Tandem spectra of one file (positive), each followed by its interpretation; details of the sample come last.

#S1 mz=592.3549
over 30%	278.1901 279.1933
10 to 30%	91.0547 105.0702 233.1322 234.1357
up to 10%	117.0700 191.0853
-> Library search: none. No confident formula. Low-mass fragments fit 117.0700 C9H9+, 105.0702 C8H9+, 91.0547 C7H7+. Retention time: 291 s.

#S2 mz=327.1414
over 30%	121.0626 [C6H10NaO+] 123.0419 [C5H8NaO2+] 137.0573 [C6H10NaO2+] 197.0784 [C8H14NaO4+] 327.1414 [precursor]
10 to 30%	164.0807
up to 10%	80.9484 83.0109 [C2H4NaO2+] 89.0602 125.0210 [C4H6NaO3+] 179.0678 [C8H12NaO3+] 196.0710 253.1043 [C11H18NaO5+]
-> Likely formula C14H24O7 ([M+Na]+, ion C14H24NaO7+). Estimated probability 0.86. Retention time: 296 s.

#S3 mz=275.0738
over 30%	275.0737 [precursor]
10 to 30%	215.0524 [C7H12NaO6+] 245.0631 [C8H14NaO7+]
up to 10%	80.9483 96.8540 103.0392 [C4H7O3+] 118.8867 146.1474 185.0418 [C6H10NaO5+] 217.9361 245.0376
-> Tentative composition C9H16NaO8+. Estimated probability 0.62. Retention time: 309 s.
Possible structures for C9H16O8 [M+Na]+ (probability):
  acetyloxymethoxymethoxymethoxymethoxymethyl acetate, CC(=O)OCOCOCOCOCOC(C)=O (14%)
  something else (86%)

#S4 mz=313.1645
over 30%	87.0447 [C4H7O2+] 121.0651 [C8H9O+] 207.1017 [C12H15O3+]
up to 10%	89.0604
-> Likely formula C16H24O6 ([M+H]+, ion C16H25O6+). Estimated probability 0.85. Retention time: 322 s.
Possible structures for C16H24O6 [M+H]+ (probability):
  COc1ccc(CCC(=O)OCCOCCOCCO)cc1 (in silico) (16%)
  something else (84%)

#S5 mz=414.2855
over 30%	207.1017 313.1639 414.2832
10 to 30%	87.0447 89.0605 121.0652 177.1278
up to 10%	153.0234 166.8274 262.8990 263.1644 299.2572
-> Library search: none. No confident formula. Low-mass fragments fit 121.0652 C8H9O+, 89.0605 C4H9O2+, 87.0447 C4H7O2+. Retention time: 322 s.

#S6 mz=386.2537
over 30%	87.0446 [C4H7O2+] 177.1275 [C12H17O+ from *Cc1cc(C)c(O)c(C(C)(C)C)c1] 207.1017 [C12H15O3+]
10 to 30%	121.0650 [C8H9O+] 163.0755 [C10H11O2+] 263.1642 313.1646 [C16H25O6+ from *c1cc(CCC(=O)OCCOCCOCCO)cc(C)c1O]
up to 10%	133.0861 229.1086 [C11H17O5+]
-> Likely Cc1cc(CCC(=O)OCCOCCOCCO)cc(C(C)(C)C)c1O (C20H32O6, [M+NH4]+). Class: Benzene and substituted derivatives. Estimated probability 0.80. Retention time: 327 s.
Possible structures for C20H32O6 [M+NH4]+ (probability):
  Cc1cc(CCC(=O)OCCOCCOCCO)cc(C(C)(C)C)c1O (80%)
  something else (20%)

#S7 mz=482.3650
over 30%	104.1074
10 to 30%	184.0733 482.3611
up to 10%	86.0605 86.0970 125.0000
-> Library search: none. No confident formula. Low-mass fragments fit 104.1074 C5H14NO+, 86.0970 C5H12N+. Possible markers: 104.1074 (choline). Retention time: 327 s.

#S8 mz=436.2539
over 30%	97.0652 [C6H9O+] 99.0445 [C5H7O2+] 113.0601 [C6H9O2+]
10 to 30%	79.0549 [C6H7+] 95.0862 [C7H11+] 101.0602 [C5H9O2+] 111.0809 [C7H11O+] 115.0757 [C6H11O2+] 123.0806 [C8H11O+] 436.2488
up to 10%	81.0704 [C6H9+] 83.0864 [C6H11+] 85.0655 [C5H9O+] 89.0604 [C4H9O2+] 91.0548 [C7H7+] 93.0704 [C7H9+] 95.0494 [C6H7O+] 109.1018 [C8H13+] 131.0702 [C6H11O3+] 141.0909 [C8H13O2+] 157.0865 [C8H13O3+] 184.0739
-> Likely formula C20H34O9 ([M+NH4]+, ion C20H38NO9+). Estimated probability 0.84. Retention time: 329 s.

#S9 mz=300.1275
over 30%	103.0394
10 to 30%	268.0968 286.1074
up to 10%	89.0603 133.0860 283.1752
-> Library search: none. Ranked ion formulas (unconfirmed): C10H22NO9+ 0.18. Low-mass fragments fit 103.0394 C4H7O3+, 89.0603 C4H9O2+. Retention time: 329 s.

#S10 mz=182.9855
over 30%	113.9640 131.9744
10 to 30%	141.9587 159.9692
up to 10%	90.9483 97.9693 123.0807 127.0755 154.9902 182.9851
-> Reads as inorganic or metal-containing ion. Estimated probability 0.80. Retention time: 330 s.

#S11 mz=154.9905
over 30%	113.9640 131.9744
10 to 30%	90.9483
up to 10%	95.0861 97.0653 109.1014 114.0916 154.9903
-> Likely iron adduct ion: FeC4H7N2O+. Estimated probability 0.92. Retention time: 331 s.

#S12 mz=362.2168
over 30%	97.0653 [C6H9O+] 99.0445 [C5H7O2+] 101.0603 [C5H9O2+] 111.0809 [C7H11O+] 113.0599 [C6H9O2+]
10 to 30%	79.0548 [C6H7+] 85.0654 [C5H9O+] 95.0495 [C6H7O+] 95.0861 [C7H11+] 115.0758 [C6H11O2+] 123.0807 [C8H11O+] 131.0703 [C6H11O3+]
up to 10%	81.0705 [C6H9+] 93.0705 [C7H9+] 102.9475 103.0394 [C4H7O3+] 109.0653 [C7H9O+] 109.1018 [C8H13+] 137.0960 [C9H13O+] 141.0910 [C8H13O2+] 157.0859 [C8H13O3+] 316.3406
-> Likely formula C17H28O7 ([M+NH4]+, ion C17H32NO7+). Estimated probability 0.79. Retention time: 331 s.

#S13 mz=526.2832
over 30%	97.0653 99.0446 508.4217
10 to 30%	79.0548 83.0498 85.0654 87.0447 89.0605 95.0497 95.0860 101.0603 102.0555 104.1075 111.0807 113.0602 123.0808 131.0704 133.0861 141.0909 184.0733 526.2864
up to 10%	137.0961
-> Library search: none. No confident formula. Low-mass fragments fit 123.0808 C8H11O+, 113.0602 C6H9O2+, 111.0807 C7H11O+, 104.1075 C5H14NO+, 102.0555 C4H8NO2+, 101.0603 C5H9O2+, 99.0446 C5H7O2+, 97.0653 C6H9O+, 95.0860 C7H11+, 95.0497 C6H7O+, 89.0605 C4H9O2+, 87.0447 C4H7O2+, 85.0654 C5H9O+, 83.0498 C5H7O+, 79.0548 C6H7+. Possible markers: 104.1075 (choline), 89.0605 (polyethylene glycol unit). Retention time: 334 s.

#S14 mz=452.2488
over 30%	97.0652 [C6H9O+] 99.0445 [C5H7O2+] 113.0600 [C6H9O2+]
10 to 30%	79.0547 [C6H7+] 85.0654 [C5H9O+] 87.0445 [C4H7O2+] 89.0603 [C4H9O2+] 95.0861 [C7H11+] 101.0603 [C5H9O2+] 111.0806 [C7H11O+] 115.0757 [C6H11O2+] 123.0810 [C8H11O+] 131.0705 [C6H11O3+] 141.0910 [C8H13O2+] 311.2578 [C19H35O3+] 452.2487 [precursor]
up to 10%	81.0704 [C6H9+] 83.0498 [C5H7O+] 93.0703 [C7H9+] 95.0499 [C6H7O+] 184.0730 313.2742
-> Likely formula C20H34O10 ([M+NH4]+, ion C20H38NO10+). Estimated probability 0.75. Retention time: 336 s.

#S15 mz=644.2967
over 30%	268.0964 [C16H14NO3+]
10 to 30%	286.1069 [C16H16NO4+] 314.1382 [C18H20NO4+]
-> Ion formula C36H42N3O8+; adduct and structure open. This ion alone may not settle the call. Estimated probability 0.91. Retention time: 338 s.

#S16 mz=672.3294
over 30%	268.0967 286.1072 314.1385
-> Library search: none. Ranked ion formulas (unconfirmed): C36H51NO9P+ 0.09. Retention time: 341 s.

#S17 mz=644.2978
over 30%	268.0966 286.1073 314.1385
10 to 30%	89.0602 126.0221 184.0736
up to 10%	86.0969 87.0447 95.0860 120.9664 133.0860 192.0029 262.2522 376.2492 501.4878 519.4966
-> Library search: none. No confident formula. Low-mass fragments fit 89.0602 C4H9O2+, 87.0447 C4H7O2+. Possible markers: 89.0602 (polyethylene glycol unit). Retention time: 345 s.

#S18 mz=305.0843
over 30%	305.0841 [precursor]
10 to 30%	215.0524 [C7H12NaO6+] 245.0629 [C8H14NaO7+] 275.0735 [C9H16NaO8+]
up to 10%	103.0394 [C4H7O3+] 185.0419 [C6H10NaO5+] 245.0376 287.2014
-> Tentative composition C10H18NaO9+. Estimated probability 0.62. Retention time: 347 s.

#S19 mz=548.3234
over 30%	87.0446 [C4H7O2+] 121.0650 [C8H9O+ from *Cc1ccc(O)c(C)c1] 177.1273 [C12H17O+ from *Cc1cc(C)c(O)c(C(C)(C)C)c1] 207.1015 [C12H15O3+ from *CCOC(=O)CCc1ccc(O)c(C)c1] 263.1641 [C16H23O3+ from *CCOC(=O)CCc1cc(C)c(O)c(C(C)(C)C)c1]
10 to 30%	89.0602 133.0861
up to 10%	95.0861 163.0752 [C10H11O2+ from *C(=O)CCc1ccc(O)c(C)c1] 171.1383 [C10H19O2+] 219.1380 [C14H19O2+ from *C(=O)CCc1cc(C)c(O)c(C(C)(C)C)c1]
-> Likely Cc1cc(CCC(=O)OCCOCCOCCOC(=O)CCc2cc(C)c(O)c(C(C)(C)C)c2)ccc1O (C30H42O8, [M+NH4]+). Class: Benzene and substituted derivatives. Estimated probability 0.72. Retention time: 348 s.
Possible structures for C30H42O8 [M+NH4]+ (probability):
  Cc1cc(CCC(=O)OCCOCCOCCOC(=O)CCc2cc(C)c(O)c(C(C)(C)C)c2)ccc1O (72%)
  something else (28%)

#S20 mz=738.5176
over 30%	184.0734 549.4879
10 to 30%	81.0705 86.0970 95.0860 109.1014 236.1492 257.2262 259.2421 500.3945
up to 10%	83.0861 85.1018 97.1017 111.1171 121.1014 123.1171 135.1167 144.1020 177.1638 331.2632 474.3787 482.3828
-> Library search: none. No confident formula. Low-mass fragments fit 135.1167 C10H15+, 121.1014 C9H13+, 109.1014 C8H13+, 97.1017 C7H13+, 95.0860 C7H11+, 86.0970 C5H12N+, 83.0861 C6H11+, 81.0705 C6H9+. Retention time: 354 s.

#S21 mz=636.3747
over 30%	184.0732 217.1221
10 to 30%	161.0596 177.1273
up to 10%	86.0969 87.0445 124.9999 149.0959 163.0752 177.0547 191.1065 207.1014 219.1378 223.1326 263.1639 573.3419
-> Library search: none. Ranked ion formulas (unconfirmed): C34H54NO10+ 0.63. Under C34H54NO10+: peaks explained: 573.3419 C33H49O8+, 263.1639 C16H23O3+, 217.1221 C14H17O2+, 207.1014 C12H15O3+, 191.1065 C12H15O2+, 177.1273 C12H17O+, 163.0752 C10H11O2+, 161.0596 C10H9O2+, 87.0445 C4H7O2+. Retention time: 355 s.

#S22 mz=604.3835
over 30%	87.0446 [C4H7O2+] 177.1273 [C12H17O+ from *Cc1cc(C)c(O)c(C(C)(C)C)c1] 207.1015 [C12H15O3+] 263.1641 [C16H23O3+ from *CCOC(=O)CCc1cc(C)c(O)c(C(C)(C)C)c1]
10 to 30%	121.0650 [C8H9O+] 163.0753 [C10H11O2+]
up to 10%	219.1379 [C14H19O2+ from *C(=O)CCc1cc(C)c(O)c(C(C)(C)C)c1] 475.2321
-> Likely Cc1cc(CCC(=O)OCCOCCOCCOC(=O)CCc2cc(C)c(O)c(C(C)(C)C)c2)cc(C(C)(C)C)c1O (C34H50O8, [M+NH4]+). Class: Benzene and substituted derivatives. Estimated probability 0.85. Retention time: 357 s.
Possible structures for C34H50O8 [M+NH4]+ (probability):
  Cc1cc(CCC(=O)OCCOCCOCCOC(=O)CCc2cc(C)c(O)c(C(C)(C)C)c2)cc(C(C)(C)C)c1O (85%)
  something else (15%)
